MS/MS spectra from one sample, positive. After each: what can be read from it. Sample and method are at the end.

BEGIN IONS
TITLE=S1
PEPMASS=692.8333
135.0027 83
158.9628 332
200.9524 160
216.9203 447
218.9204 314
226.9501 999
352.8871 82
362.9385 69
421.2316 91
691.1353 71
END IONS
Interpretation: Likely inorganic or metal-containing ion. RT 10.4 min.

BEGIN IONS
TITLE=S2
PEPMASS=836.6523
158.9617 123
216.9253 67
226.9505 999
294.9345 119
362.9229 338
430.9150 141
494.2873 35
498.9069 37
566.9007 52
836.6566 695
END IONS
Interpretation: Tentative composition C49H91NO7P+. This scan alone may not settle the call. Some main peaks are unassigned, so the spectrum may be mixed. RT 10.5 min.

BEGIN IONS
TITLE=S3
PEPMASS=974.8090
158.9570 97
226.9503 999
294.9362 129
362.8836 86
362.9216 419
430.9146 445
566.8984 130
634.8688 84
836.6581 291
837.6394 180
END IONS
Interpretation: Likely salt cluster ion: C14H14O28Na15+. RT 10.5 min.

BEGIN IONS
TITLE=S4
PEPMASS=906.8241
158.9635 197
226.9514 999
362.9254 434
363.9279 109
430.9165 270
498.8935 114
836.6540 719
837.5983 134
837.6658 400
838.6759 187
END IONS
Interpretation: Likely salt cluster ion: C13H13O26Na14+. This scan alone may not settle the call. RT 10.5 min.

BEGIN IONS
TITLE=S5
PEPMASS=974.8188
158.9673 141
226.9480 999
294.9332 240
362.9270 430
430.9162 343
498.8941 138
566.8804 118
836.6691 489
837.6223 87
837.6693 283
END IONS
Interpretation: Tentative composition C63H108NO6+. This scan alone may not settle the call. Some main peaks are unassigned, so the spectrum may be mixed. RT 10.6 min.

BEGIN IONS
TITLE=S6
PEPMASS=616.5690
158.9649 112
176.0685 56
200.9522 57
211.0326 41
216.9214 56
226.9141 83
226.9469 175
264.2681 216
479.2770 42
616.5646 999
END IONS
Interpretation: Tentative composition C40H74NO3+. This scan alone may not settle the call. RT 10.6 min.

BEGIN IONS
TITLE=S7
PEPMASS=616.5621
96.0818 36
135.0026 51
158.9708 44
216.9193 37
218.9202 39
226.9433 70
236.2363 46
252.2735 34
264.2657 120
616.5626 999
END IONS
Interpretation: Tentative composition C40H74NO3+. This scan alone may not settle the call. RT 10.6 min.

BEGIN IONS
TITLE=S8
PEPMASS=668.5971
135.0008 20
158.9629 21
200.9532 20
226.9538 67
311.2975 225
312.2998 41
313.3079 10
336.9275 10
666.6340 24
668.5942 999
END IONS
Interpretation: Likely inorganic or metal-containing ion. RT 10.7 min.

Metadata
Source given for the study: animalia
Acquired on: maXis
Preparation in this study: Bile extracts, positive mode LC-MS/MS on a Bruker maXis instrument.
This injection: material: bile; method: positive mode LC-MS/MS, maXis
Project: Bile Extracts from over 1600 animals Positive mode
